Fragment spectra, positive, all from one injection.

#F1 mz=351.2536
81.0718,53[C6H9+]  93.0702,67[C7H9+]  95.0866,100[C7H11+]  105.0714,85[C8H9+]  119.0861,83[C9H11+]  121.1013,61[C9H13+]  135.1178,59[C10H15+]  147.1191,71[C11H15+]  149.1333,62[C11H17+]  349.1998,61
Assignment: Likely formula C21H34O4 ([M+H]+, ion C21H35O4+). This scan alone may not settle the call. Observed at 332 s.
Chance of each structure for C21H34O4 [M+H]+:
- Tetrahydrocorticosterone, CC12CC(O)C3C(CCC4CC(O)CCC43C)C1CCC2C(=O)CO 12%
- not listed 88%

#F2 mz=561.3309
125.0962,75[C8H13O+]  171.1024,51[C9H15O3+]  189.1122,70[C9H17O4+]  213.1149,39[C11H17O4+]  227.1289,100[C12H19O4+]  355.2106,30[C19H31O6+]  371.2153,30  373.2231,49[C19H33O7+ loss of C9H16O4]  387.2393,47[C20H35O7+ loss of C8H14O4]  559.3208,96
Assignment: Ion formula probably C28H49O11+. Observed at 334 s.

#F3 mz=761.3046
241.1335,7[C15H17N2O+]  299.1396,23  300.1443,5  457.1624,6  475.1724,100  476.1759,26  477.1792,5
Assignment: Tentatively C=CC1=C(C)C(=Cc2[nH]c(Cc3[nH]c(C=C4NC(=O)C(C)=C4C=C)c(C)c3CCC(=O)O)c(CCC(=O)OC3C(O)OC(C(=O)O)C(O)C3O)c2C)NC1=O or a related isomer (C39H44N4O12, [M+H]+). Observed at 334 s.
Chance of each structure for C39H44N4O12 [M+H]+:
- Bilirubin glucuronide, C=CC1=C(C)C(=Cc2[nH]c(Cc3[nH]c(C=C4NC(=O)C(C)=C4C=C)c(C)c3CCC(=O)O)c(CCC(=O)OC3OC(C(=O)O)C(O)C(O)C3O)c2C)NC1=O 22%
- mono(glucosyluronic acid)bilirubin, C=CC1=C(C)C(=Cc2[nH]c(Cc3[nH]c(C=C4NC(=O)C(C)=C4C=C)c(C)c3CCC(=O)OC3OC(C(=O)O)C(O)C(O)C3O)c(CCC(=O)O)c2C)NC1=O 13%
- C=CC1=C(C)C(=Cc2[nH]c(Cc3[nH]c(C=C4NC(=O)C(C)=C4C=C)c(C)c3CCC(=O)O)c(CCC(=O)OC3C(O)OC(C(=O)O)C(O)C3O)c2C)NC1=O 12%
- C=CC1=C(C)C(=Cc2[nH]c(Cc3[nH]c(C=C4NC(=O)C(C)=C4C=C)c(C)c3CCC(=O)OC3C(O)C(O)OC(C(=O)O)C3O)c(CCC(=O)O)c2C)NC1=O 4%
- C=CC1=C(C)C(=Cc2[nH]c(Cc3[nH]c(C=C4NC(=O)C(C)=C4C=C)c(C)c3CCC(=O)O)c(CCC(=O)OC3C(O)C(O)OC(C(=O)O)C3O)c2C)NC1=O 3%
- not listed 46%

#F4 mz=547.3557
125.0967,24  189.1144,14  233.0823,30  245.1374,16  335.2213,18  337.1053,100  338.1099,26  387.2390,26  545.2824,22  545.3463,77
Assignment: Ion formula probably C28H51O10+. This scan alone may not settle the call. Observed at 339 s.

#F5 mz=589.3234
125.0972,41[C8H13O+]  157.0861,25[C8H13O3+]  171.1026,31[C9H15O3+]  189.1134,49[C9H17O4+]  213.1130,41[C11H17O4+]  227.1283,100[C12H19O4+]  383.2092,49[C20H31O7+]  397.2243,30[C21H33O7+ loss of C8H16O5]  401.2182,64[C20H33O8+ loss of C9H16O4]  415.2323,28[C21H35O8+ loss of C8H14O4]
Assignment: Ion formula probably C29H49O12+. Observed at 340 s.

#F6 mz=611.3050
189.1129,6[C9H17O4+]  211.0933,7[C9H16NaO4+]  213.1135,4[C11H17O4+]  337.1068,6  423.1980,18[C20H32NaO8+ loss of C9H16O4]  437.2115,10  600.2572,4  608.3405,4  609.3292,9  611.3062,100[precursor]
Assignment: Ion formula probably C29H48NaO12+. Observed at 340 s.

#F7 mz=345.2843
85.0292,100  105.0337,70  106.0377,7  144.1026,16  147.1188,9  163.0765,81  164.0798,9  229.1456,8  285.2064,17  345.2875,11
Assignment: Ion formula probably C19H38NO4+. What was isolated is the M+1 isotope of that ion. Observed at 343 s.

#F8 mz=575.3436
125.0967,65[C8H13O+]  171.1026,36[C9H15O3+]  189.1132,100[C9H17O4+]  227.1282,100[C12H19O4+]  245.1393,51[C12H21O5+]  261.1092,37  337.1054,55  369.2281,51[C20H33O6+]  387.2393,79[C20H35O7+ loss of C9H16O4]  415.2338,41[C21H35O8+ loss of C8H16O3]
Assignment: Ion formula probably C29H51O11+. Observed at 344 s.

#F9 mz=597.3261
125.0968,5[C8H13O+]  211.0953,7  227.1299,10[C12H19O4+]  337.1053,4  409.2228,19  410.2246,7  437.2153,9[C21H34NaO8+ loss of C8H16O3]  594.3380,5  595.3443,19  597.3271,100[precursor]
Assignment: Ion formula C29H50NaO11+; adduct and structure open. Likely class: Glycerolipids. This scan alone may not settle the call. Observed at 345 s.

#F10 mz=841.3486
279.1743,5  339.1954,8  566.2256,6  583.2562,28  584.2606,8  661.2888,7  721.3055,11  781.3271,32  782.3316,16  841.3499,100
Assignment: Mass differences fit C2H4O2 to 781.3271, C6H12O6 to 661.2888. Formula: undetermined. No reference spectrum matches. Observed at 345 s.

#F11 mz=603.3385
125.0972,32[C8H13O+]  153.0926,15[C9H13O2+]  171.1027,23[C9H15O3+]  189.1133,45[C9H17O4+]  227.1285,100[C12H19O4+]  397.2239,59[C21H33O7+]  398.2271,15  415.2339,73[C21H35O8+ loss of C9H16O4]  416.2383,16  585.3275,16[C30H49O11+ loss of H2O]
Assignment: Ion formula probably C30H51O12+. Observed at 349 s.

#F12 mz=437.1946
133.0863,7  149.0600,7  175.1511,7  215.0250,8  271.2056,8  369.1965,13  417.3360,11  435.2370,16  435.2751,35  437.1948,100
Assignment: Ion formula probably C24H30NaO6+. This scan alone may not settle the call. Observed at 350 s.

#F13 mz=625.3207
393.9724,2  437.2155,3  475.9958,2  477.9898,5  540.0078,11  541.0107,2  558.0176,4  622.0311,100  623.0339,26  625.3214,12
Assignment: Ion formula probably C30H50NaO12+. This scan alone may not settle the call. Some main peaks are unassigned, so the spectrum may be mixed. Observed at 350 s.

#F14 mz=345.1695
93.0715,6[C7H9+]  95.0861,13[C7H11+]  97.1033,7[C7H13+]  105.0345,100[C7H5O+]  106.0368,8  109.1034,9[C8H13+]  137.0979,6[C9H13O+]  163.0761,84[C10H11O2+ loss of C10H14O3]  163.1121,5[C11H15O+ loss of C9H10O4]  164.0804,16
Assignment: Ion formula probably C20H25O5+. The call may need more than this one scan. Observed at 350 s.

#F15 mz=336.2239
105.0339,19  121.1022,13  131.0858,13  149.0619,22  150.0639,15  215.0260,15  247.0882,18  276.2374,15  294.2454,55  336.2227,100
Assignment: Low-mass fragments fit 121.1022 C9H13+. Formula: undetermined. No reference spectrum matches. Observed at 353 s.

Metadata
Sample origin: Homo sapiens
Instrument: maXis
Study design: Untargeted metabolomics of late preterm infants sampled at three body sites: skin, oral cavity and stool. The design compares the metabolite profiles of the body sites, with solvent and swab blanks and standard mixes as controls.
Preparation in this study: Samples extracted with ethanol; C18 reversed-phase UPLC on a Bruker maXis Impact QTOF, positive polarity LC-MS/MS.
Method: C18 RP-UPLC maXis Impact positive mode
Clinical group: healthy late preterm infant
Material: feces
